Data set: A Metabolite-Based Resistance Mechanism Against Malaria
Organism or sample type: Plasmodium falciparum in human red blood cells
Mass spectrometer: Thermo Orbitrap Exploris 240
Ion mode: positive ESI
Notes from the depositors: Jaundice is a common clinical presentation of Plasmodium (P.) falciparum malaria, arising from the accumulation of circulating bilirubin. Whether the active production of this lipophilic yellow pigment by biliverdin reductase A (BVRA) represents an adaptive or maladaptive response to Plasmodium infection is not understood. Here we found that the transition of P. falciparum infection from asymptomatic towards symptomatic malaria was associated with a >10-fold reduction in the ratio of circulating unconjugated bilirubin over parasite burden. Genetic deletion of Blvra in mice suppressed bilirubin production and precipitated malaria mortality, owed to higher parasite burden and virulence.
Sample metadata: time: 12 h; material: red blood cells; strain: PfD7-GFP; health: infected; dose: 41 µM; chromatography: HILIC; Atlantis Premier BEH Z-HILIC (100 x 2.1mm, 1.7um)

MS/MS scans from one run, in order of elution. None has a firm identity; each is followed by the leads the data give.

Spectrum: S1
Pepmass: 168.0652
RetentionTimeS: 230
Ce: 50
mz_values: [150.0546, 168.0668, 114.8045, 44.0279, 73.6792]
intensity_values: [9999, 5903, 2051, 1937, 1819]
annotation: ["C8H8NO2+ (loss of H2O)", "precursor", null, null, null]
-> Ion C8H10NO3+, likely [M+H]+ of C8H9NO3; structure open. Estimated probability 0.77.
Candidates for C8H9NO3 [M+H]+, with the chance of each: 5% Pyridoxal, Cc1ncc(CO)c(C=O)c1O | 5% 5-oxo-3,6,7,8-tetrahydropyrrolizine-2-carboxylic acid, O=C(O)C1=CC2CCC(=O)N2C1 | 90% other

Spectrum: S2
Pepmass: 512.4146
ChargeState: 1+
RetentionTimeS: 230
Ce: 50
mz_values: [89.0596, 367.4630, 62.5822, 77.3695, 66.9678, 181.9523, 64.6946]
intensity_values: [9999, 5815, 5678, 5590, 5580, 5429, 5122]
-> Ion formula C26H58NO8+; adduct and structure open. This scan alone may not settle the call. Much of the strong signal is not assigned to this ion.

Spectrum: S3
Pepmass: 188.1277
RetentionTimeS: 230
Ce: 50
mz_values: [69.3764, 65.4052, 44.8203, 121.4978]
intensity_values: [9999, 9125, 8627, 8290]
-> Tentative composition C9H18NO3+. This scan alone may not settle the call. Much of the strong signal is not assigned to this ion.

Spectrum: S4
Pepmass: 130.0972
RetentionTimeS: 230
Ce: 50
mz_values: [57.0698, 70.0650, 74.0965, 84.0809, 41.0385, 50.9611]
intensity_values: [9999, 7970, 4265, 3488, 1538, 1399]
annotation: ["C4H9+ (loss of CH3N3O)", "C4H8N+ (loss of CH4N2O)", "C4H12N+ (loss of CN2O)", null, "C3H5+ (loss of C2H7N3O)", null]
-> Ion C5H12N3O+, likely [M+H]+ of C5H11N3O; structure open. Estimated probability 0.77. The spectrum may be mixed.

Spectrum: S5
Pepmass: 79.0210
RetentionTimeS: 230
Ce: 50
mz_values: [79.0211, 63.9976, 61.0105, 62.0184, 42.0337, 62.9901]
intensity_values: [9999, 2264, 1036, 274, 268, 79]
annotation: ["precursor", null, "C2H5S+ (loss of H2O)", null, null, null]
-> [M+H]+ of C2H6OS, probably Dimethyl sulfoxide, C[S+](C)[O-]. Estimated probability 0.77.
Candidates for C2H6OS [M+H]+, with the chance of each: 77% Dimethyl sulfoxide, C[S+](C)[O-] | 23% other

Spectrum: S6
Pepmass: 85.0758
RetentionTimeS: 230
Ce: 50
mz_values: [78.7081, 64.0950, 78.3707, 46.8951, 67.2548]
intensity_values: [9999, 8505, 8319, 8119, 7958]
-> Ion formula C4H9N2+; adduct and structure open. This scan alone may not settle the call. Much of the strong signal is not assigned to this ion.

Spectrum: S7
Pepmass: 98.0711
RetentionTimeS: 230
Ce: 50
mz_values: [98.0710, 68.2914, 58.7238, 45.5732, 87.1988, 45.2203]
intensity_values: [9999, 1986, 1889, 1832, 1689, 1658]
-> Ion formula C4H8N3+; adduct and structure open. This scan alone may not settle the call.

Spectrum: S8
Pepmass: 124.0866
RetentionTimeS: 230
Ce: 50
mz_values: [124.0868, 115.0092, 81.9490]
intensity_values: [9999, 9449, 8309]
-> Ion formula C6H10N3+; adduct and structure open. This scan alone may not settle the call. The spectrum may be mixed.

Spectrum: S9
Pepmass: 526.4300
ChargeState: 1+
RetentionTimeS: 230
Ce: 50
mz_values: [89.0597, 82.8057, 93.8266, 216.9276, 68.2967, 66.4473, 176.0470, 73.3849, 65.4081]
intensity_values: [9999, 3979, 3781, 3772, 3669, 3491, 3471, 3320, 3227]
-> Tentative composition C27H60NO8+. This scan alone may not settle the call. Much of the strong signal is not assigned to this ion.

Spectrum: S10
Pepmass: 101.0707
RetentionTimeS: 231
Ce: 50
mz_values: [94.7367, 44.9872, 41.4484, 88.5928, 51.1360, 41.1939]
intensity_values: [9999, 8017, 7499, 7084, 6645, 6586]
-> Ion formula C4H9N2O+; adduct and structure open. This scan alone may not settle the call. Much of the strong signal is not assigned to this ion. The spectrum may be mixed.

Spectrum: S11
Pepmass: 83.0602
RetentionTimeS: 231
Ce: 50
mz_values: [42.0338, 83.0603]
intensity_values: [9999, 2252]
annotation: ["C2H4N+ (loss of C2H3N)", "precursor"]
-> Ion formula C4H7N2+; adduct and structure open. This scan alone may not settle the call. Estimated probability 0.98.

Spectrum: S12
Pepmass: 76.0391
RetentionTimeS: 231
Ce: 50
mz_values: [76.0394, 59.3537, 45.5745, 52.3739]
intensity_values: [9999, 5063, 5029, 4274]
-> Ion formula C2H6NO2+; adduct and structure open. This scan alone may not settle the call. Much of the strong signal is not assigned to this ion.

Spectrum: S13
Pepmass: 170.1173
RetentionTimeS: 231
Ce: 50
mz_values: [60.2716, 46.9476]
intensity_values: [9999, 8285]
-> Ion formula C9H16NO2+; adduct and structure open. This scan alone may not settle the call. Much of the strong signal is not assigned to this ion.

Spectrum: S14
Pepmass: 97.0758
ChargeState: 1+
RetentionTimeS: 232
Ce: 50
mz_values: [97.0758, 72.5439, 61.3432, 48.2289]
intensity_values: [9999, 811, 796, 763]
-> Ion formula C5H9N2+; adduct and structure open. This scan alone may not settle the call.

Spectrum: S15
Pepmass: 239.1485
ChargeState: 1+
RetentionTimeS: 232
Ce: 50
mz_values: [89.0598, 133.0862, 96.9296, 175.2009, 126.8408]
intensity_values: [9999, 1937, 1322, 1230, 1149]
annotation: ["C4H9O2+ (loss of C6H14O4)", "C6H13O3+ (loss of C4H10O3)", null, null, null]
-> Tentatively pentaethylene glycol, OCCOCCOCCOCCOCCO (C10H22O6, [M+H]+). Estimated probability 0.55.
Candidates for C10H22O6 [M+H]+, with the chance of each: 55% pentaethylene glycol, OCCOCCOCCOCCOCCO | 45% other
